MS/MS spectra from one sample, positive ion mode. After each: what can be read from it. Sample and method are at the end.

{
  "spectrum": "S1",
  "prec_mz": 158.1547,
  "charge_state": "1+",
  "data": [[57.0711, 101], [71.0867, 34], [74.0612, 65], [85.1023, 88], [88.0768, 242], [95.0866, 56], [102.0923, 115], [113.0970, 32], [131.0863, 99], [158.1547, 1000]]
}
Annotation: C9H20NO+; most likely C9H19NO as [M+H]+. No structure assigned. Estimated probability 0.85. Elutes at 8.6 min.
Peaks:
- 158.1547 precursor
- 113.0970 C7H13O+ loss of C2H7N
- 102.0923 C5H12NO+ loss of C4H8
- 95.0866 C7H11+ loss of C2H9NO
- 88.0768 C4H10NO+ loss of C5H10
- 85.1023 C6H13+ loss of C3H7NO
- 74.0612 C3H8NO+ loss of C6H12
- 71.0867 C5H11+ loss of C4H9NO
- 57.0711 C4H9+ loss of C5H11NO

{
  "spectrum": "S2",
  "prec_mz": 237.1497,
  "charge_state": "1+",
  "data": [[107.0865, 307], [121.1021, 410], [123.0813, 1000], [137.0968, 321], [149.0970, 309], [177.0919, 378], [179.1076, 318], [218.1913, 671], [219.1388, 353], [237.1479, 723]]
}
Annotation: Neutral losses: H2O to 219.1388. Small ions: 149.0970 C10H13O+, 107.0865 C8H11+. No formula scored well. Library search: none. Elutes at 8.7 min.

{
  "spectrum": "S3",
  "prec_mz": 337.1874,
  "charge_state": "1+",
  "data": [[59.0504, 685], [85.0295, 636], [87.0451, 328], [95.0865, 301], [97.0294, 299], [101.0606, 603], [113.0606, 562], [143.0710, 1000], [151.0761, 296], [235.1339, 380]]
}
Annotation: C15H29O8+; most likely C15H28O8 as [M+H]+. No structure assigned. Estimated probability 0.86. Elutes at 8.6 min.
Peaks:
- 235.1339 C14H19O3+ loss of CH10O5
- 151.0761 C9H11O2+ loss of C6H18O6
- 143.0710 C7H11O3+ loss of C8H18O5
- 113.0606 C6H9O2+
- 101.0606 C5H9O2+
- 97.0294 C5H5O2+
- 95.0865 C7H11+
- 87.0451 C4H7O2+
- 85.0295 C4H5O2+
- 59.0504 C3H7O+

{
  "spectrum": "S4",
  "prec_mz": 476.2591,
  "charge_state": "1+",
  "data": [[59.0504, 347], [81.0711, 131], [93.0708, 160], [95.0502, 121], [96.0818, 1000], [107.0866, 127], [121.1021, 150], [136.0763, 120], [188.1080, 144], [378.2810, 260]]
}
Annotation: Neutral losses: H3PO4 to 378.2810. Small ions: 107.0866 C8H11+, 96.0818 C6H10N+, 95.0502 C6H7O+, 93.0708 C7H9+, 81.0711 C6H9+. No formula scored well. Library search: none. Elutes at 8.8 min.

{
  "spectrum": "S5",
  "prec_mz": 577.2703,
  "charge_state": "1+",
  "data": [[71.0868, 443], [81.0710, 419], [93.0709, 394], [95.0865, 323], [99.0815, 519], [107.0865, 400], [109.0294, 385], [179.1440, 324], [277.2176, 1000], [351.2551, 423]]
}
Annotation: Tentative formulas, best first: C27H45O11S+ (100% of fragment height); C27H47O9P2+ (100% of fragment height). The first would be C27H44O11S as [M+H]+. Under C27H45O11S+: fragments: 351.2551 C21H35O4+, 277.2176 C18H29O2+, 179.1440 C12H19O+, 109.0294 C6H5O2+, 107.0865 C8H11+, 99.0815 C6H11O+, 95.0865 C7H11+, 93.0709 C7H9+, 81.0710 C6H9+, 71.0868 C5H11+. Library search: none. Elutes at 8.7 min.

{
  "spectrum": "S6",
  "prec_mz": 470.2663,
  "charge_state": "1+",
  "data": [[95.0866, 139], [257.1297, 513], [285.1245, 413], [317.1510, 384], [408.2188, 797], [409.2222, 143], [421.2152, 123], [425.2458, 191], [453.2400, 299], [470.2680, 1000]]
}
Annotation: Neutral losses: NH3 to 453.2400, CH3NO to 425.2458. Tentative formulas, best first: C26H36N3O5+ (92% of fragment height). Under C26H36N3O5+: fragment formulas: 453.2400 C26H33N2O5+, 425.2458 C25H33N2O4+, 421.2152 C25H29N2O4+, 408.2188 C25H30NO4+, 317.1510 C17H21N2O4+, 285.1245 C16H17N2O3+, 257.1297 C15H17N2O2+, 95.0866 C7H11+. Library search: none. Elutes at 8.6 min.

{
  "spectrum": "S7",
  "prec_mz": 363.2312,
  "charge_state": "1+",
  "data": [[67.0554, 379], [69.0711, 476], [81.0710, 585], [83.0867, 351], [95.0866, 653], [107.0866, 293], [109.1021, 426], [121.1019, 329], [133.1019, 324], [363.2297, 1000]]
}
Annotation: Tentative formulas, best first: C18H36O5P+ (96% of fragment height). The first would be C18H35O5P as [M+H]+. Under C18H36O5P+: fragments: 109.1021 C8H13+, 107.0866 C8H11+, 95.0866 C7H11+, 83.0867 C6H11+, 81.0710 C6H9+, 69.0711 C5H9+, 67.0554 C5H7+. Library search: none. Elutes at 8.6 min.

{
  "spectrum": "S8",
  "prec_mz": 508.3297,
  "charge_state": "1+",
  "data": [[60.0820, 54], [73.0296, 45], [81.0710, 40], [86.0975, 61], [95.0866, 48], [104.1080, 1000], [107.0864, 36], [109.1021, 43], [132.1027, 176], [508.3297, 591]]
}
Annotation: [M+H]+ of C28H45NO7; a weak lead is CCC=CCC=CCC=CCC=CCC=CCC(=O)OCC(O)COC(OCC[N+](C)(C)C)C(=O)[O-] or something close to it. Estimated probability 0.65. Elutes at 8.8 min.
Chance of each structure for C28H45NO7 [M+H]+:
- CCC=CCC=CCC=CCC=CCC=CCC(=O)OCC(O)COC(OCC[N+](C)(C)C)C(=O)[O-] 65%
- other 35%
Peaks:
- 508.3297 precursor
- 132.1027 C6H14NO2+
- 109.1021 C8H13+
- 104.1080 C5H14NO+
- 95.0866 C7H11+
- 86.0975 C5H12N+
- 81.0710 C6H9+
- 73.0296 C3H5O2+
- 60.0820 C3H10N+

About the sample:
Listed for the study as a whole: Synechococcus, environmental samples
Mass spectrometer: Q Exactive
Sample metadata: method: Pos mode, MS2
Dataset: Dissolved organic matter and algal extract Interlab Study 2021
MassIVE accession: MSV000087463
